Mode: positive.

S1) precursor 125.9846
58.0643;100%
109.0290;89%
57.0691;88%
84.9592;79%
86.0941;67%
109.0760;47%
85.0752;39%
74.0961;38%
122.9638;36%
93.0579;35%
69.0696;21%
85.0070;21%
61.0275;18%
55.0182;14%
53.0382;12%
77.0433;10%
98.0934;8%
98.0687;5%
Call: Unknown. Retention time: 12.9 min.

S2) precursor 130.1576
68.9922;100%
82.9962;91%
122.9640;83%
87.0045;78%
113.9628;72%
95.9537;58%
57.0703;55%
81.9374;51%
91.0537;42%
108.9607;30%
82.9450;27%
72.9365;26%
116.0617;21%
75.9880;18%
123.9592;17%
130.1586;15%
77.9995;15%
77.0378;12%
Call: Ion formula C8H20N+; adduct and structure open. A better scan would help confirm this. Some main peaks are unassigned, so the spectrum may be mixed. Retention time: 12.8 min.

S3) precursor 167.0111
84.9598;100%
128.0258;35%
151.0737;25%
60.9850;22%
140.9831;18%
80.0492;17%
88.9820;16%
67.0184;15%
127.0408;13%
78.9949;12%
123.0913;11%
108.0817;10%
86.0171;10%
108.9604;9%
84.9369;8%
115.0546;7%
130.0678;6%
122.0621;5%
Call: Unassigned. Retention time: 13.1 min.

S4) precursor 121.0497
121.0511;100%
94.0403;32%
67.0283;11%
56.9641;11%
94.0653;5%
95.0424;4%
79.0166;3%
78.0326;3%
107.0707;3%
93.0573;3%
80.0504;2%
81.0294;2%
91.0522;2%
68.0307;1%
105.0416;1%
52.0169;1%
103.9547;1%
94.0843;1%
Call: [M+H]+ of C5H4N4; best candidate, uncertain: Purine, c1ncc2nc[nH]c2n1. A better scan would help confirm this. Retention time: 13.2 min.
Assigned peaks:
67.0283 C3H3N2+ (C2H2N2 lost)
79.0166 C3HN3+•
94.0403 C4H4N3+ (HCN lost)
121.0511 C5H5N4+ (precursor)
Chance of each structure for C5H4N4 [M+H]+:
Purine, c1ncc2nc[nH]c2n1, p=67%
2-(1H-azirin-2-yl)-1,3,5-triazine, C1=C(c2ncncn2)N1, p=5%
1H-pyrrolo[2,3-d]imidazol-5-imine, N=C1C=c2[nH]cnc2=N1, p=5%
2,4,7,8-tetrazabicyclo[4.2.1]nona-1(8),2,4,6(9)-tetraene, C1=NC=Nc2cc1[nH]n2, p=3%
none of these, p=20%

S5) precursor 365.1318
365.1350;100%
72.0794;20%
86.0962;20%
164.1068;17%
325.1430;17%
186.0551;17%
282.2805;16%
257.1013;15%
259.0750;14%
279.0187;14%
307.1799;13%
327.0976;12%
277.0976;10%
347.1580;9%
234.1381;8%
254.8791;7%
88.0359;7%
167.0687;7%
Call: By mass alone: 164.1068 C10H14NO+, 86.0962 C5H12N+. Often a marker: 86.0962 (leucine or isoleucine immonium); isomers are possible. Retention time: 13.2 min.

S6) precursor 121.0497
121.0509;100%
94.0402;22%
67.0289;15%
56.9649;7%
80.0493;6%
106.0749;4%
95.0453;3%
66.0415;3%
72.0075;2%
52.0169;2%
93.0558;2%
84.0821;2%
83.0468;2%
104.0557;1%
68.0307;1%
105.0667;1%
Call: [M+H]+ of C5H4N4; best candidate, uncertain: Purine, c1ncc2nc[nH]c2n1. A better scan would help confirm this. Retention time: 13.0 min.
Assigned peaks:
67.0289 C3H3N2+ (C2H2N2 lost)
94.0402 C4H4N3+ (HCN lost)
121.0509 C5H5N4+ (precursor)
Chance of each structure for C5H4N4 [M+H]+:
Purine, c1ncc2nc[nH]c2n1, p=67%
2-(1H-azirin-2-yl)-1,3,5-triazine, C1=C(c2ncncn2)N1, p=5%
1H-pyrrolo[2,3-d]imidazol-5-imine, N=C1C=c2[nH]cnc2=N1, p=5%
2,4,7,8-tetrazabicyclo[4.2.1]nona-1(8),2,4,6(9)-tetraene, C1=NC=Nc2cc1[nH]n2, p=3%
none of these, p=20%

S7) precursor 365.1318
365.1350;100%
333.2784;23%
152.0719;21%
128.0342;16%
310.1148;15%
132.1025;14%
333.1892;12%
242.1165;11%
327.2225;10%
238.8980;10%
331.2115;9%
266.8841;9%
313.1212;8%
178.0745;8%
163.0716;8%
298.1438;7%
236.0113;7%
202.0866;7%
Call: By mass alone: 128.0342 C5H6NO3+. Retention time: 12.7 min.

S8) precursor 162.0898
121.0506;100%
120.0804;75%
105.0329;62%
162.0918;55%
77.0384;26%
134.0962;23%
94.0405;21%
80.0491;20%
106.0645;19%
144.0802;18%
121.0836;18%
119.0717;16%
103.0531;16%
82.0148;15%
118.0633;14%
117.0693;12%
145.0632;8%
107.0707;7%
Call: C10H12NO+; most likely C10H11NO as [M+H]+. No structure assigned. Retention time: 13.2 min.
Assigned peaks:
77.0384 C6H5+ (C4H7NO lost)
80.0491 C5H6N+ (C5H6O lost)
94.0405 C6H6O+•
105.0329 C7H5O+ (C3H7N lost)
106.0645 C7H8N+ (C3H4O lost)
117.0693 C9H9+ (CH3NO lost)
120.0804 C8H10N+ (C2H2O lost)
134.0962 C9H12N+ (CO lost)
144.0802 C10H10N+ (H2O lost)
162.0918 C10H12NO+ (precursor)
Chance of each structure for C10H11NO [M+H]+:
3,4-dihydro-4-[(5-methyl-2-furanyl)methylene]-2H-pyrrole, Cc1ccc(C=C2C=NCC2)o1, p=14%
1,3,4,5-tetrahydro-1-benzazepin-2-one, O=C1CCCc2ccccc2N1, p=3%
none of these, p=83%

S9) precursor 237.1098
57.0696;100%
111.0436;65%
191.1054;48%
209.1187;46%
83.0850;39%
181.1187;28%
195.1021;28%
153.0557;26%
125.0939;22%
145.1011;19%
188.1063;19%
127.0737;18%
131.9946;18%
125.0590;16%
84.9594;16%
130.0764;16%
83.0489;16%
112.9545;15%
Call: Ion formula C13H17O4+; adduct and structure open. Retention time: 12.9 min.

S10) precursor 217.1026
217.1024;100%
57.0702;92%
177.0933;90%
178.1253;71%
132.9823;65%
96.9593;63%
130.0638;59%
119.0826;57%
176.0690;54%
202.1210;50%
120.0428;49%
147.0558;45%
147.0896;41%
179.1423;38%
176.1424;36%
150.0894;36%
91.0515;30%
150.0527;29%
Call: By mass alone: 57.0702 C4H9+. Retention time: 12.7 min.

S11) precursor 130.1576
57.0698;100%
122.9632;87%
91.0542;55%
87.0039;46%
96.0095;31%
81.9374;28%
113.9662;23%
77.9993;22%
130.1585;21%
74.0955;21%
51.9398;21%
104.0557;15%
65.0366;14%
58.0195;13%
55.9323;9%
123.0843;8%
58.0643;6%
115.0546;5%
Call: Ion formula C8H20N+; adduct and structure open. A better scan would help confirm this. Some main peaks are unassigned, so the spectrum may be mixed. Retention time: 12.7 min.

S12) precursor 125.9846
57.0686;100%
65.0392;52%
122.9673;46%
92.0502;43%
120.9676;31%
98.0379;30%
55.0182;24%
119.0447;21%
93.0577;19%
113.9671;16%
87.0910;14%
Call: Unassigned. Retention time: 12.9 min.

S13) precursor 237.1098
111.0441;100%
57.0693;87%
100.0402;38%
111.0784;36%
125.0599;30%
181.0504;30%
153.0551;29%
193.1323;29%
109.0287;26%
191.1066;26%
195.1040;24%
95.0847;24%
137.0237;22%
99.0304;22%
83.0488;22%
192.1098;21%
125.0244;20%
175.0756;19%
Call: Ion formula C13H17O4+; adduct and structure open. Retention time: 12.8 min.

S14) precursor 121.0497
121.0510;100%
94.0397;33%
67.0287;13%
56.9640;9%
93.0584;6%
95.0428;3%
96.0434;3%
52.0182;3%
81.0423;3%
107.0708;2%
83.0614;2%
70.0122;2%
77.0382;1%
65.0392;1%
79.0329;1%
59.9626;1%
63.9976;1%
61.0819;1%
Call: [M+H]+ of C5H4N4; best candidate, uncertain: Purine, c1ncc2nc[nH]c2n1. Retention time: 13.2 min.
Assigned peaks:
52.0182 C3H2N+ (C2H3N3 lost)
67.0287 C3H3N2+ (C2H2N2 lost)
94.0397 C4H4N3+ (HCN lost)
121.0510 C5H5N4+ (precursor)
Chance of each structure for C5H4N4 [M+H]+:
Purine, c1ncc2nc[nH]c2n1, p=69%
2,4,7,8-tetrazabicyclo[4.2.1]nona-1(8),2,4,6(9)-tetraene, C1=NC=Nc2cc1[nH]n2, p=3%
none of these, p=28%

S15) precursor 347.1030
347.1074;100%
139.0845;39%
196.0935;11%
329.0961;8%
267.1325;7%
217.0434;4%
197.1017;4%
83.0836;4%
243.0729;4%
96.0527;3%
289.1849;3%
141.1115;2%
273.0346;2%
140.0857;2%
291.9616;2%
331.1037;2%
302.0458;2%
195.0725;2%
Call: Neutral losses: H2O to 329.0961. Tentative formulas, best first: C11H20N2NaO9+ (score 0.58, explains 48%). Top candidate: [M+Na]+ of C11H20N2O9. If C11H20N2NaO9+: assigned ions: 329.0961 C11H18N2NaO8+, 217.0434 C5H10N2NaO6+, 197.1017 C7H17O6+, 196.0935 C8H15NNaO3+, 139.0845 C5H12N2NaO+. Retention time: 13.0 min.

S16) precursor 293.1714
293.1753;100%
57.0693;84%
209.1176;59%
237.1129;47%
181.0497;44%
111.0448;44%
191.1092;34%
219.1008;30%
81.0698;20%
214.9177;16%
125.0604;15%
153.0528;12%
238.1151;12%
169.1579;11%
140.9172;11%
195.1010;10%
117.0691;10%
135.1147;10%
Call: By mass alone: 81.0698 C6H9+, 57.0693 C4H9+. Retention time: 13.0 min.

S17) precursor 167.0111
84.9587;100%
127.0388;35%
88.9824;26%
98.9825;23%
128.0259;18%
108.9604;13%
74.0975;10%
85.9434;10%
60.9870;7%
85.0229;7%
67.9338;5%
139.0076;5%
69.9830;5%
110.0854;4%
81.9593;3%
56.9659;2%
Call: Reads as inorganic or metal-containing ion. Retention time: 12.6 min.

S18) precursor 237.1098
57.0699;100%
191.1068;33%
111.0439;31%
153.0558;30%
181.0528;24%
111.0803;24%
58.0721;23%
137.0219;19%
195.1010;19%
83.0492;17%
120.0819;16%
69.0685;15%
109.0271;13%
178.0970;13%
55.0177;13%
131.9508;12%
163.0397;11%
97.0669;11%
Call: Neutral losses: C2H2O to 195.1010, CH2O2 to 191.1068. Tentative formulas, best first: C13H17O4+ (score 0.84, explains 46%). Top candidate: [M+H]+ of C13H16O4. If C13H17O4+: fragment formulas: 195.1010 C11H15O3+, 191.1068 C12H15O2+, 163.0397 C9H7O3+, 111.0803 C7H11O+, 111.0439 C6H7O2+, 83.0492 C5H7O+, 57.0699 C4H9+, 55.0177 C3H3O+. Retention time: 12.7 min.

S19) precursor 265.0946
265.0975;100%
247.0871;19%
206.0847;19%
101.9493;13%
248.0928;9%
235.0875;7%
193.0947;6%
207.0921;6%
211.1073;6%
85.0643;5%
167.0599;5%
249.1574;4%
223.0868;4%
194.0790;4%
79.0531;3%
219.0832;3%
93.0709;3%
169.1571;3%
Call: Ion formula C16H13N2O2+; adduct and structure open. Retention time: 12.9 min.

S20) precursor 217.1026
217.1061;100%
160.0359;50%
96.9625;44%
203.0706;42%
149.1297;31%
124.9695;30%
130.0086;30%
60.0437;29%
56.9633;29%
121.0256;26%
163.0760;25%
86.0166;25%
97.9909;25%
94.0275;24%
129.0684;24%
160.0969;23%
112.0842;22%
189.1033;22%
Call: No confident match or formula. Retention time: 13.3 min.

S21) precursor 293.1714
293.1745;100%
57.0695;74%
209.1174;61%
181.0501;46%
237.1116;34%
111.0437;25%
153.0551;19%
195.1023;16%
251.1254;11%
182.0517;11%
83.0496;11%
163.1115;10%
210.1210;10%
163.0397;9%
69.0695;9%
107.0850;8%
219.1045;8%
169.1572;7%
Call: Ion formula probably C17H25O4+. A better scan would help confirm this. Retention time: 13.0 min.
Assigned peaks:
57.0695 C4H9+
69.0695 C5H9+
83.0496 C5H7O+
107.0850 C8H11+ (C9H14O4 lost)
111.0437 C6H7O2+ (C11H18O2 lost)
153.0551 C8H9O3+ (C9H16O lost)
163.0397 C9H7O3+ (C8H18O lost)
163.1115 C11H15O+ (C6H10O3 lost)
181.0501 C9H9O4+ (C8H16 lost)
195.1023 C11H15O3+ (C6H10O lost)
209.1174 C12H17O3+ (C5H8O lost)
237.1116 C13H17O4+ (C4H8 lost)
293.1745 C17H25O4+ (precursor)

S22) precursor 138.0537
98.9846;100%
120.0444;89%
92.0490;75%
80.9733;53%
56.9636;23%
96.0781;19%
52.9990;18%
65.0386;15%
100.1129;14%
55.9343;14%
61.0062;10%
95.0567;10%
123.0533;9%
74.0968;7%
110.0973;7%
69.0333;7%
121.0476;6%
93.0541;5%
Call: Ion formula C7H8NO2+; adduct and structure open. This ion alone may not settle the call. Some main peaks are unassigned, so the spectrum may be mixed. Retention time: 13.1 min.

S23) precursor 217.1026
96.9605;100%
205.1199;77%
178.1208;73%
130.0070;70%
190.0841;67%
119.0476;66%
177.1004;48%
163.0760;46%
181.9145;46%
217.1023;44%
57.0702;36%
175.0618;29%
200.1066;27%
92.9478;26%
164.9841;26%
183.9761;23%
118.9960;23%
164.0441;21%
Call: By mass alone: 57.0702 C4H9+. Retention time: 12.8 min.

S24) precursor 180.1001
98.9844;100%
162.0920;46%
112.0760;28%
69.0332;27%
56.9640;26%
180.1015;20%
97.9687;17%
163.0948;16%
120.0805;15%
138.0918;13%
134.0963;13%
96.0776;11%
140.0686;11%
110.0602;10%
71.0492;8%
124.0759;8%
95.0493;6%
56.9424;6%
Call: C10H14NO2+; most likely C10H13NO2 as [M+H]+. No structure assigned. Some main peaks are unassigned, so the spectrum may be mixed. Retention time: 13.2 min.

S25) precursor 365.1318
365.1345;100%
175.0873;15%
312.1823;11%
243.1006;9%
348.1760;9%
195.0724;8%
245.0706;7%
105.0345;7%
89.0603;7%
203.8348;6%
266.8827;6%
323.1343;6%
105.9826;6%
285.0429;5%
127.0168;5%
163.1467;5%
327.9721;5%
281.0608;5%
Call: No annotation. Retention time: 12.7 min.

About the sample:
Source: Streptomyces sp.
Sample: material: culture broth; medium: GYM; strain: CBMAI 2043
Project: Endophytic Streptomyces sp. CBMAI 2043
